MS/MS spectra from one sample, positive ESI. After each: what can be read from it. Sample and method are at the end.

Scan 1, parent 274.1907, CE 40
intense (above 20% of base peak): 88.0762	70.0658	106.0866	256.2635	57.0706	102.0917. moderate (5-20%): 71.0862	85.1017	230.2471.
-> Fragments with one fitting formula: 102.0917 C5H12NO+, 88.0762 C4H10NO+, 85.1017 C6H13+, 71.0862 C5H11+, 70.0658 C4H8N+, 57.0706 C4H9+. The spectrum may be mixed. Eluted at 398 s.

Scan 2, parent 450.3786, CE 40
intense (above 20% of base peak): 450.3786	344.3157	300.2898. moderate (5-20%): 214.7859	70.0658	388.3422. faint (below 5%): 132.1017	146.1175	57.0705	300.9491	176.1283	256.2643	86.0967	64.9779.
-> Tentatively CCCCCCCCCCCCN(CCOCCOCCO)CCOCCOCCO or a related isomer (C24H51NO6, [M+H]+). Eluted at 399 s.
Peaks: 450.3786: C24H52NO6+ precursor; 388.3422: C22H46NO4+ loss of C2H6O2; 344.3157: C20H42NO3+; 300.2898: C18H38NO2+; 256.2643: C16H34NO+; 176.1283: C8H18NO3+; 146.1175: C7H16NO2+; 132.1017: C6H14NO2+; 86.0967: C5H12N+; 70.0658: C4H8N+; 57.0705: C4H9+
Chance of each structure for C24H51NO6 [M+H]+: CCCCCCCCCCCCN(CCOCCOCCO)CCOCCOCCO, p=0.40; CCCCCCCCCCCCN(CCOCCO)CCOCCOCCOCCO (in silico), p=0.04; other, p=0.56

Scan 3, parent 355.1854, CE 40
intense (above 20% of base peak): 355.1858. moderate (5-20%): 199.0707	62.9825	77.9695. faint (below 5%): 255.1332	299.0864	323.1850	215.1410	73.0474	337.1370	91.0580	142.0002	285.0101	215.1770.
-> Likely calcium adduct ion: CaC17H33NO2S+. A better scan would help confirm this. Eluted at 398 s.

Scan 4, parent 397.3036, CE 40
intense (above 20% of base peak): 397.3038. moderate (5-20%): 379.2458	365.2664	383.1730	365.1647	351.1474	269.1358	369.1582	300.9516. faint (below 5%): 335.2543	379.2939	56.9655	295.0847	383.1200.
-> Ion formula probably C20H42N2NaO4+. Another ion of the same compound would help confirm this. The spectrum may be mixed. Eluted at 400 s.

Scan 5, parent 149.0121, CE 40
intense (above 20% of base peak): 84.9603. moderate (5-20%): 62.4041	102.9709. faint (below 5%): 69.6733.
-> Likely calcium adduct ion: CaC3H9O4+. A better scan would help confirm this. Eluted at 397 s.

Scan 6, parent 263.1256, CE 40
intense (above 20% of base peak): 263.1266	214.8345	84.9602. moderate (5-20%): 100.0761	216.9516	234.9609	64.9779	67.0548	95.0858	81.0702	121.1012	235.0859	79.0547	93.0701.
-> Fragments with one fitting formula: 121.1012 C9H13+, 100.0761 C5H10NO+, 95.0858 C7H11+, 93.0701 C7H9+, 81.0702 C6H9+, 79.0547 C6H7+, 67.0548 C5H7+. The spectrum may be mixed. Eluted at 399 s.

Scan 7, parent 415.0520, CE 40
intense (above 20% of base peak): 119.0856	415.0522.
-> Candidate ion formulas, none certain: C16H15O13+ (67% of fragment height). Fragments with one fitting formula: 119.0856 C9H11+. The spectrum may be mixed. Eluted at 396 s.

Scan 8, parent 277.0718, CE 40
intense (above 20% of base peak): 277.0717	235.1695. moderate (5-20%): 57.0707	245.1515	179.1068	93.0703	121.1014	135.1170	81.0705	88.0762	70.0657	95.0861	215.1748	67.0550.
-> Fragments with one fitting formula: 93.0703 C7H9+, 88.0762 C4H10NO+, 81.0705 C6H9+, 70.0657 C4H8N+, 67.0550 C5H7+, 57.0707 C4H9+. Eluted at 398 s.

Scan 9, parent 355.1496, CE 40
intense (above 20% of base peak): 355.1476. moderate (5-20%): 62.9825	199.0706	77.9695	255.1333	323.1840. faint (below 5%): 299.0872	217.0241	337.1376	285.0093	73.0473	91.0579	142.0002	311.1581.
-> Neutral losses: C4H8 to 299.0872. Eluted at 397 s.

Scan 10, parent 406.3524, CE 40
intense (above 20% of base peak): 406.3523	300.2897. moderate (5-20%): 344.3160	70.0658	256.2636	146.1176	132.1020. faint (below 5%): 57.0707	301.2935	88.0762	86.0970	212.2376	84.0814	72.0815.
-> Tentatively CCCCCCCCCCCCN(CCOCCO)CCOCCOCCO or a related isomer (C22H47NO5, [M+H]+). Likely class: Organonitrogen compounds. Eluted at 398 s.
Peaks: 406.3523: C22H48NO5+ precursor; 344.3160: C20H42NO3+ loss of C2H6O2; 300.2897: C18H38NO2+; 256.2636: C16H34NO+; 212.2376: C14H30N+; 146.1176: C7H16NO2+; 132.1020: C6H14NO2+; 88.0762: C4H10NO+; 86.0970: C5H12N+; 84.0814: C5H10N+; 72.0815: C4H10N+; 70.0658: C4H8N+; 57.0707: C4H9+
Chance of each structure for C22H47NO5 [M+H]+: CCCCCCCCCCCCN(CCOCCO)CCOCCOCCO, p=0.70; CCCCCCCCCCCCN(CCO)CCOCCOCCOCCO, p=0.03; other, p=0.27

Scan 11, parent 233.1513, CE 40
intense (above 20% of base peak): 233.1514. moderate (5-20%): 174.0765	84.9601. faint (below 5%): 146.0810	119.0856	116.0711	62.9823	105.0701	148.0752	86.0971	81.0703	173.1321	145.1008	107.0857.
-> Fragments with one fitting formula: 146.0810 C6H12NO3+, 145.1008 C11H13+, 116.0711 C5H10NO2+, 107.0857 C8H11+, 86.0971 C5H12N+, 81.0703 C6H9+. Eluted at 398 s.

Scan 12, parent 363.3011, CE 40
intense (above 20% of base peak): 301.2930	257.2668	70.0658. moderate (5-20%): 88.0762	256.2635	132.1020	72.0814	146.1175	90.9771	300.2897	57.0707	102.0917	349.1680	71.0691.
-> Ion formula probably C22H39N2O2+. A better scan would help confirm this. The spectrum may be mixed. Eluted at 398 s.

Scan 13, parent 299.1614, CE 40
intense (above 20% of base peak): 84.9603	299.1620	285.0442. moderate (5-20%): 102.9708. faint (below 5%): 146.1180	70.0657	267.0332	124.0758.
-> The ion is C17H24NaO3+. Another ion of the same compound would help confirm this. Some main peaks are unassigned, so the spectrum may be mixed. Eluted at 398 s.

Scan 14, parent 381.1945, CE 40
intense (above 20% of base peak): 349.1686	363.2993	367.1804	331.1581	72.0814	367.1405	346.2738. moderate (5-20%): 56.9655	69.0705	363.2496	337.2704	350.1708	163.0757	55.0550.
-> Neutral losses: CH4O to 349.1686. Fragments with one fitting formula: 72.0814 C4H10N+, 69.0705 C5H9+, 55.0550 C4H7+. The spectrum may be mixed. Eluted at 399 s.

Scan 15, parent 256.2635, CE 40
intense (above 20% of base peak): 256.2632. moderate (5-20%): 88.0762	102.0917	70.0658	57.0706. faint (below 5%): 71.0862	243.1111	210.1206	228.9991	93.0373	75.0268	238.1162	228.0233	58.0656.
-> Tentatively 4-Dodecylmorpholine, CCCCCCCCCCCCN1CCOCC1 or a related isomer (C16H33NO, [M+H]+). Likely class: Organonitrogen compounds. Eluted at 397 s.
Peaks: 256.2632: C16H34NO+ precursor; 102.0917: C5H12NO+; 88.0762: C4H10NO+; 71.0862: C5H11+; 70.0658: C4H8N+; 58.0656: C3H8N+; 57.0706: C4H9+
Chance of each structure: 4-Dodecylmorpholine, CCCCCCCCCCCCN1CCOCC1 as [M+H]+, p=0.57; Lauryldiethanolamine, CCCCCCCCCCCCN(CCO)CCO as [M+H-H2O]+, p=0.13; other, p=0.30

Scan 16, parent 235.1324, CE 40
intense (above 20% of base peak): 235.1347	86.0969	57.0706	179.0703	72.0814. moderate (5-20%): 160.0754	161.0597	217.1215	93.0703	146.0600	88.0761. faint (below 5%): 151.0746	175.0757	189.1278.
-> Neutral losses: C4H8 to 179.0703. Fragments with one fitting formula: 93.0703 C7H9+, 88.0761 C4H10NO+, 86.0969 C5H12N+, 72.0814 C4H10N+, 57.0706 C4H9+. The spectrum may be mixed. Eluted at 396 s.

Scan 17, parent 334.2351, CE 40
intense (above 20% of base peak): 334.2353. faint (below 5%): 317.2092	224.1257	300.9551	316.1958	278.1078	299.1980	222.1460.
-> Ion formula probably C18H33NNaO3+. Eluted at 396 s.
Peaks: 334.2353: C18H33NNaO3+ precursor; 317.2092: C18H30NaO3+ loss of NH3; 224.1257: C10H19NNaO3+; 222.1460: C11H21NNaO2+

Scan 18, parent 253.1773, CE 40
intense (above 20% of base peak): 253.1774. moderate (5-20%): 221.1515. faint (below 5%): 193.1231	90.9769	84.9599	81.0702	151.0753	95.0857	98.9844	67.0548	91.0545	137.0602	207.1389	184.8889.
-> Neutral losses: CH4O to 221.1515. Eluted at 397 s.

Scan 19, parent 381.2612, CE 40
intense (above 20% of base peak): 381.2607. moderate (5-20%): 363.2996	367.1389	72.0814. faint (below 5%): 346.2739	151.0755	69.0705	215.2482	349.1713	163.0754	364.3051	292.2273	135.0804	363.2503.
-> Fragments with one fitting formula: 72.0814 C4H10N+, 69.0705 C5H9+. Eluted at 396 s.

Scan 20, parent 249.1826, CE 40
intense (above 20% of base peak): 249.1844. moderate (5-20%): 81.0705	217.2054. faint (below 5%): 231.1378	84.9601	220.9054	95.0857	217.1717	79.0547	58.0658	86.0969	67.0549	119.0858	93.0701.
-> Fragments with one fitting formula: 95.0857 C7H11+, 86.0969 C5H12N+, 81.0705 C6H9+, 67.0549 C5H7+, 58.0658 C3H8N+. The spectrum may be mixed. Eluted at 399 s.

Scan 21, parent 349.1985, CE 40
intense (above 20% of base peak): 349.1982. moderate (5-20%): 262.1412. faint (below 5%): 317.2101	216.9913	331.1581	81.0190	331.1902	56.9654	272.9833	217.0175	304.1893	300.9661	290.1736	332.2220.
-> Ion formula probably C18H30NaO5+. A better scan would help confirm this. Eluted at 396 s.

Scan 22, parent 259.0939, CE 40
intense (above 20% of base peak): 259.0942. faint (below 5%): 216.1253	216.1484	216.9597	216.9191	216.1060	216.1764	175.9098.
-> The ion is C13H16NaO4+. Another ion of the same compound would help confirm this. Eluted at 398 s.

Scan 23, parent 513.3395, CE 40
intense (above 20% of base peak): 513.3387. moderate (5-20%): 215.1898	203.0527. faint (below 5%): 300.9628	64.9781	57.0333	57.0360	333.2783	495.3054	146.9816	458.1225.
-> Ion C26H50NaO8+, likely [M+Na]+ of C26H50O8; structure open. Eluted at 400 s.

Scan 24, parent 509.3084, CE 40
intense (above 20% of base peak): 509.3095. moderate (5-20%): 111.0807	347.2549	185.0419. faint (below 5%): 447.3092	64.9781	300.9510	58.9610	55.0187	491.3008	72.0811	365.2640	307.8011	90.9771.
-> Ion formula probably C26H46NaO8+. Another ion of the same compound would help confirm this. Eluted at 396 s.
Peaks: 509.3095: C26H46NaO8+ precursor; 491.3008: C26H44NaO7+ loss of H2O; 447.3092: C25H44NaO5+ loss of CH2O3; 185.0419: C6H10NaO5+; 111.0807: C7H11O+; 55.0187: C3H3O+

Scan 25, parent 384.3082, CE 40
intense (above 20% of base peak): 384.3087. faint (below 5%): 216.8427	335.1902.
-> The ion is C20H43NNaO4+. Another ion of the same compound would help confirm this. Eluted at 399 s.

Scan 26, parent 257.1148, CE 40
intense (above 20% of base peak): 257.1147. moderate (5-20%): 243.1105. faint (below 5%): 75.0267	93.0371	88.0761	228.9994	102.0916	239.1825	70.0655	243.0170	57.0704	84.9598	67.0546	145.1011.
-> Fragments with one fitting formula: 145.1011 C11H13+, 102.0916 C5H12NO+, 88.0761 C4H10NO+, 70.0655 C4H8N+, 67.0546 C5H7+, 57.0704 C4H9+. Eluted at 396 s.

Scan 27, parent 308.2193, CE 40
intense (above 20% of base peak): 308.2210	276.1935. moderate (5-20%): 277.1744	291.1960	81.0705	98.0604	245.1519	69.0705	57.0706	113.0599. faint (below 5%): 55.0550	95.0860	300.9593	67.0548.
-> Ion formula probably C16H31NNaO3+. Another ion of the same compound would help confirm this. Eluted at 400 s.
Peaks: 308.2210: C16H31NNaO3+ precursor; 276.1935: C15H27NNaO2+ loss of CH4O; 113.0599: C6H9O2+; 98.0604: C5H8NO+; 95.0860: C7H11+; 81.0705: C6H9+; 69.0705: C5H9+; 67.0548: C5H7+; 57.0706: C4H9+; 55.0550: C4H7+

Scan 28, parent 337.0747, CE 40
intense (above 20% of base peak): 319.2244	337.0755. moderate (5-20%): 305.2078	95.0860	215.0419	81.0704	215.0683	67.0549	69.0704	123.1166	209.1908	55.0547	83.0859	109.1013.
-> Fragments with one fitting formula: 123.1166 C9H15+, 109.1013 C8H13+, 95.0860 C7H11+, 83.0859 C6H11+, 81.0704 C6H9+, 69.0704 C5H9+, 67.0549 C5H7+, 55.0547 C4H7+. The spectrum may be mixed. Eluted at 398 s.

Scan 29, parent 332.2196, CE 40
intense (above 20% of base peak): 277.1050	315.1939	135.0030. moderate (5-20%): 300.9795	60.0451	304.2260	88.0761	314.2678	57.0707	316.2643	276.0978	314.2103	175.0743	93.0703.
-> Neutral losses: NH3 to 315.1939, CO to 304.2260. Fragments with one fitting formula: 93.0703 C7H9+, 88.0761 C4H10NO+, 60.0451 C2H6NO+, 57.0707 C4H9+. Eluted at 396 s.

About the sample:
Organism: Triticum aestivum
Instrument: Thermo Q Exactive HF-X Orbitrap
Sample metadata: method: positive polarity, C18; material: grain; extract: 80% methanol; strain: Zhengmai 7698; sample source: wheat grains; cultivar: ZM7698
Study: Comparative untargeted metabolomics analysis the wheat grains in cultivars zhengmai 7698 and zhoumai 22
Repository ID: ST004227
